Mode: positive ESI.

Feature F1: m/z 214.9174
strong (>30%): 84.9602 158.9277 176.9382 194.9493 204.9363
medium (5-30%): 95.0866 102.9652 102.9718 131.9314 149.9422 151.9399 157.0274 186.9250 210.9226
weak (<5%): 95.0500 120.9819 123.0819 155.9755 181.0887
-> Reads as inorganic or metal-containing ion. (p = 0.80). tR 8.0 min.

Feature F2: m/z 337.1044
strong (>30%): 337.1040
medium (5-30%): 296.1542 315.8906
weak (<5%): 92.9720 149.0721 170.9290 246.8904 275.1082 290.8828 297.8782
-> Ion formula probably C18H18NaO5+. This ion alone may not settle the call. tR 8.0 min.

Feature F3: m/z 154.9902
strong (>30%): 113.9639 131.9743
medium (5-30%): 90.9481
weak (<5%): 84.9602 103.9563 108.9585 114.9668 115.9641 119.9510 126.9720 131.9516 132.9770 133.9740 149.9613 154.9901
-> Reads as inorganic or metal-containing ion. (p = 0.80). tR 8.0 min.

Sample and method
Listed for the study as a whole: Homo sapiens, environmental samples
Instrument: Orbitrap (Q-Exactive)
Preparation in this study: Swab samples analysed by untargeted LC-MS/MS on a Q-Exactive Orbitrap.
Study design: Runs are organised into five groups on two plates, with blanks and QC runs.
Material: swab
Accession: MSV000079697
